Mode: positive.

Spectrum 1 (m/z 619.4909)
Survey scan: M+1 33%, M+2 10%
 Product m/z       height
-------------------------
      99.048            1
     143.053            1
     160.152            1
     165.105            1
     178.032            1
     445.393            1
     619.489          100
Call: Tentative composition C36H68NaO6+. A better scan would help confirm this. Observed at 909 s. Collision energy 23.

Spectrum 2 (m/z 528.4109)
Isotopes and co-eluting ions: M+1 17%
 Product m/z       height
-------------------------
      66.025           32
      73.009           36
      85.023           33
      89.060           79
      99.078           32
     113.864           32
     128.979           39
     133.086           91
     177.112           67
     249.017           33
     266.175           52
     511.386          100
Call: Tentative composition C26H58NO9+. Observed at 909 s. Collision energy 23.

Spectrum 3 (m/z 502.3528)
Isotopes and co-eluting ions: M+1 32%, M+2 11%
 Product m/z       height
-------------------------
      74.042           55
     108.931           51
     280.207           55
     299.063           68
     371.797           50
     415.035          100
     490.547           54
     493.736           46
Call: Likely siloxane background ion. A better scan would help confirm this. (p = 0.93). Observed at 909 s. Collision energy 23.

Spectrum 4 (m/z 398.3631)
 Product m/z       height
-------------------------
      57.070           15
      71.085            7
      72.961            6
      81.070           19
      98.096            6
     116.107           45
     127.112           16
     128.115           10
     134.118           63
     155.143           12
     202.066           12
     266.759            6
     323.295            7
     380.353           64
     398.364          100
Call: Tentatively the lipid FA 18:1 amide of diisopropanolamine (C24H47NO3, [M+H]+). (p = 0.60) The spectrum may be mixed. Observed at 910 s. Collision energy 23.
Annotated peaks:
  57.070 C4H9+
  71.085 C5H11+
  81.070 C6H9+
  98.096 C6H12N+
  116.107 C6H14NO+
  127.112 C8H15O+
  134.118 C6H16NO2+
  155.143 C10H19O+
  323.295 C21H39O2+ loss of C3H9NO
  380.353 C24H46NO2+ loss of H2O
  398.364 C24H48NO3+ (precursor)

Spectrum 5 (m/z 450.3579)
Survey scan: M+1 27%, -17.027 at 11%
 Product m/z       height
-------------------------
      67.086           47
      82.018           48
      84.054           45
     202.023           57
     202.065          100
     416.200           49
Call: Tentative composition C27H48NO4+. Much of the strong signal is not assigned to this ion. Observed at 910 s. Collision energy 23.

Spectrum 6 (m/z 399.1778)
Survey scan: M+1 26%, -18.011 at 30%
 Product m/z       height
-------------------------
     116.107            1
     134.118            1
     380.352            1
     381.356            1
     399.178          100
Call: Tentative composition C21H28NaO6+. This ion alone may not settle the call. Observed at 910 s. Collision energy 23.

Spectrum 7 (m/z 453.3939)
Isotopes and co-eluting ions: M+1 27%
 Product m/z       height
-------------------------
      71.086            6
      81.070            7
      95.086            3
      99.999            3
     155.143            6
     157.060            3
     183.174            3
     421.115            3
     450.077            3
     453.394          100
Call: Tentative composition C28H53O4+. Observed at 911 s. Collision energy 23.
Annotated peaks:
  71.086 C5H11+
  81.070 C6H9+
  95.086 C7H11+
  155.143 C10H19O+
  183.174 C12H23O+
  453.394 C28H53O4+ (precursor)

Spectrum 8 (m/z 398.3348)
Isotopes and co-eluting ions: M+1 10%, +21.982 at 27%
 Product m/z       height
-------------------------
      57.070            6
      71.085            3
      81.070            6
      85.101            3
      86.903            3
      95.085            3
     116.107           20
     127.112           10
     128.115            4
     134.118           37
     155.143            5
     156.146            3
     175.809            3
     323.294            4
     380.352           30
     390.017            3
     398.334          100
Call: The ion is C24H45O4+. The selected precursor is its M+1 isotope peak. Observed at 911 s. Collision energy 23.

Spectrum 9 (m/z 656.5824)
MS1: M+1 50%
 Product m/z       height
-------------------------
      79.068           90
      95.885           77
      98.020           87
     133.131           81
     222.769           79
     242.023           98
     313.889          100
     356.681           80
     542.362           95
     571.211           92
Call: Tentative composition C39H78NO6+. A better scan would help confirm this. Much of the strong signal is not assigned to this ion. Observed at 911 s. Collision energy 23.

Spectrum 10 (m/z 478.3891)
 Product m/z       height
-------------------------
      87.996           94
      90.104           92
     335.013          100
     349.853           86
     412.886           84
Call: Tentative composition C29H52NO4+. Much of the strong signal is not assigned to this ion. The spectrum may be mixed. Observed at 912 s. Collision energy 23.

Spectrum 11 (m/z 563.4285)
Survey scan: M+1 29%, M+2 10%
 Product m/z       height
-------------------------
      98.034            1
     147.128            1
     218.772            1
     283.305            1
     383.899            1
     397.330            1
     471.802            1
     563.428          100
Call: Tentative composition C32H60NaO6+. A better scan would help confirm this. Observed at 912 s. Collision energy 23.

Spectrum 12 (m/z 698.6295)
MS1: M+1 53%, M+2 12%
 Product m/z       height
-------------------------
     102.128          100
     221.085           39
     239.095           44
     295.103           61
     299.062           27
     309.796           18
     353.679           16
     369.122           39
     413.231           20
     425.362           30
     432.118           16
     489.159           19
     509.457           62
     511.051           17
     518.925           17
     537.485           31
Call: The ion is C42H84NO6+. A better scan would help confirm this. Observed at 912 s. Collision energy 23.

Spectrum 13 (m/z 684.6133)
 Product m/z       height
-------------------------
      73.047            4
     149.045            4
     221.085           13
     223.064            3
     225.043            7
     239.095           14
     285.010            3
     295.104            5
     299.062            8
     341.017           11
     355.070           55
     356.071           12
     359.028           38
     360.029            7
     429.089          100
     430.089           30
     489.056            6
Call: Likely siloxane background ion. (p = 0.95) The spectrum may be mixed. Observed at 913 s. Collision energy 23.

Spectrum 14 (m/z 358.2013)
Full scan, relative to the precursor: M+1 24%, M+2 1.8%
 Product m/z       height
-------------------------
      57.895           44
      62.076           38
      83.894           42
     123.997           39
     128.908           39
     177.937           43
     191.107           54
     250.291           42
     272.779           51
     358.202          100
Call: Tentative composition C21H28NO4+. Observed at 913 s. Collision energy 23.

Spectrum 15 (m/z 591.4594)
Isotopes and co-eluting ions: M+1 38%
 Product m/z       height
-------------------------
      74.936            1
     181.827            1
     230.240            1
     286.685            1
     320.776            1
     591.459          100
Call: Tentative composition C34H64NaO6+. A better scan would help confirm this. Observed at 913 s. Collision energy 23.

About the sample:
Organism or sample type: Homo sapiens
MS platform: Thermo Orbitrap Exploris 240
Time: 24 hours post infection
Treatment: mock infection
Material: cultured fibroblast cells
Strain: HFF-hTERT fibroblasts
Sample: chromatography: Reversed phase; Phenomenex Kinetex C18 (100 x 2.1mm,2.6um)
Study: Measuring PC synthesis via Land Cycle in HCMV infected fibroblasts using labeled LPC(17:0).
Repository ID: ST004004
